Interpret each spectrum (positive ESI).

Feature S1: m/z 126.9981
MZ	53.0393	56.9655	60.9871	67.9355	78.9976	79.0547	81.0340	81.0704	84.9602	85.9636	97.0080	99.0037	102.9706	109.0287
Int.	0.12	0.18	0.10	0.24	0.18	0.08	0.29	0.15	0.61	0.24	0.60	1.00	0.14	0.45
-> Losses from the precursor: CO to 99.0037. tR 0.4 min.

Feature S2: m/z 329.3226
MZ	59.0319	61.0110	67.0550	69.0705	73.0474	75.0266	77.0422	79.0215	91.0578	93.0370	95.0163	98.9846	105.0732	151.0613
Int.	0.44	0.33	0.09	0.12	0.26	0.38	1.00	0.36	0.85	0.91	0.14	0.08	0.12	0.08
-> By mass alone: 69.0705 C5H9+, 67.0550 C5H7+. tR 1.2 min.

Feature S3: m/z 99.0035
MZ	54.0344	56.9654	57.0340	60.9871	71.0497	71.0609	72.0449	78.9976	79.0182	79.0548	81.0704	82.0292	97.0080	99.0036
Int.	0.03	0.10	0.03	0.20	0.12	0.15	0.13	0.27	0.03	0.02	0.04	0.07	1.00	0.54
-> Losses from the precursor: HF to 78.9976. tR 1.5 min.

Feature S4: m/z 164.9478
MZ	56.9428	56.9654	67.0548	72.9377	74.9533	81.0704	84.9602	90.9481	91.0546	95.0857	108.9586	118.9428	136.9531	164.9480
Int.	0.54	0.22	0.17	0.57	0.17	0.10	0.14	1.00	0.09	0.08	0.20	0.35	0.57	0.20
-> Reads as inorganic or metal-containing ion. tR 1.6 min.

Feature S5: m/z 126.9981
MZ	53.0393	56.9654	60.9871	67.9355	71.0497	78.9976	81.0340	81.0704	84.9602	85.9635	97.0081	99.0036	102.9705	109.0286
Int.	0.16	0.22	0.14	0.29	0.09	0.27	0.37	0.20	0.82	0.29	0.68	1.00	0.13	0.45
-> Losses from the precursor: CO to 99.0036. tR 1.8 min.

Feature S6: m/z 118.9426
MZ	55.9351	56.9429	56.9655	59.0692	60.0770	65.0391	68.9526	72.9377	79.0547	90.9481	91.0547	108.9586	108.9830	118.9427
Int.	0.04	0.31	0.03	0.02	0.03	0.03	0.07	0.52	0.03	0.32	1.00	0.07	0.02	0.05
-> Reads as iron adduct ion (FeCH3O3+). tR 1.8 min.

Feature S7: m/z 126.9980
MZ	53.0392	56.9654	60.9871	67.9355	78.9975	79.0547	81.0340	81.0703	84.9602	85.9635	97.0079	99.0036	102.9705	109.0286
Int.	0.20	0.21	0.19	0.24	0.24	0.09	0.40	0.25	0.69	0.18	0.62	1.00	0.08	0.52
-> Losses from the precursor: CO to 99.0036. tR 2.4 min.

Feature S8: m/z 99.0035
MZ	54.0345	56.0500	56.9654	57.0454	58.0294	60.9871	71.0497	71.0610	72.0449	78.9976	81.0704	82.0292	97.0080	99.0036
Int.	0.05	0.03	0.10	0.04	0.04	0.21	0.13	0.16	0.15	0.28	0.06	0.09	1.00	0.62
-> Losses from the precursor: HF to 78.9976. tR 2.6 min.

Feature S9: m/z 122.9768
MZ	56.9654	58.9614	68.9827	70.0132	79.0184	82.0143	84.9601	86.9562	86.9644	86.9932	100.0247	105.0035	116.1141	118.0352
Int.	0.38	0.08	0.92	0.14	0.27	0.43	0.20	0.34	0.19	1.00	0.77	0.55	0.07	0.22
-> Losses from the precursor: 2 H2O to 86.9562. tR 2.8 min.

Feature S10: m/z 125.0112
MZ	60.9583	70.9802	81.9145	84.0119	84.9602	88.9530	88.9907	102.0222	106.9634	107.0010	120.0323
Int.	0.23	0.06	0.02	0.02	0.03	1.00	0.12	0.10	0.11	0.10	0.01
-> Losses from the precursor: H2O to 107.0010, 2 H2O to 88.9907. tR 2.8 min.

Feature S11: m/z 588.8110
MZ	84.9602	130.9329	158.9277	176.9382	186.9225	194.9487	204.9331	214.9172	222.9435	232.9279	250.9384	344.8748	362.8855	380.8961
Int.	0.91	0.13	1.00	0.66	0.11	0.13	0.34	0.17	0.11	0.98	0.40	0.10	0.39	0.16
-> Reads as inorganic or metal-containing ion. tR 3.0 min.

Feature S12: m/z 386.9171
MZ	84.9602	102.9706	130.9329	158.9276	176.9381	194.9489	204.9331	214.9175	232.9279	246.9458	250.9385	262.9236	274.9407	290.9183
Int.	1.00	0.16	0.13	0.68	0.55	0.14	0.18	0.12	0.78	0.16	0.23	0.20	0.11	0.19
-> Reads as inorganic or metal-containing ion. tR 3.0 min.

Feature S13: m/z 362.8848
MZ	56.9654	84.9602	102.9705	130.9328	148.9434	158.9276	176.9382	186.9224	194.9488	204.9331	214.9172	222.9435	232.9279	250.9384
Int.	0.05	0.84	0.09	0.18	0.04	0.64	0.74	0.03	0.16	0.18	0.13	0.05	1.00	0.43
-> Reads as inorganic or metal-containing ion. tR 3.0 min.

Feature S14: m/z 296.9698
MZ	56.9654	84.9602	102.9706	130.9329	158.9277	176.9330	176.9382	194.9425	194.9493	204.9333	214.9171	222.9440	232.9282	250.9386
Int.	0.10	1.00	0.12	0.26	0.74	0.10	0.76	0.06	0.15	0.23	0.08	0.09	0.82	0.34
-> Reads as inorganic or metal-containing ion. tR 3.0 min.

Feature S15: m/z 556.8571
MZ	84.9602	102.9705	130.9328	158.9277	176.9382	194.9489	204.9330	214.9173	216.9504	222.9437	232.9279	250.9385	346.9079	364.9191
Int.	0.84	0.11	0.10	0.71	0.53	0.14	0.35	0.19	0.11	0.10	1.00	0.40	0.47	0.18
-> Reads as inorganic or metal-containing ion. tR 3.0 min.

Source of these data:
Species: Arabidopsis thaliana
Mass spectrometer: Q Exactive
Study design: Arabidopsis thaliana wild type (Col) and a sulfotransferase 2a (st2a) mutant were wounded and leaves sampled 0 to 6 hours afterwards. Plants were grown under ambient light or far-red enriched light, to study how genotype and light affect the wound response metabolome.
This injection: time: 3 h after wounding; setting: ambient light; genotype: wild type (Col); method: C18 reverse phase, positive ESI, Q Exactive; extract: methanol-water (1:1); material: leaves; treatment: wounding
Title: Athaliana WT mutant 0-6h positive mode
Accession: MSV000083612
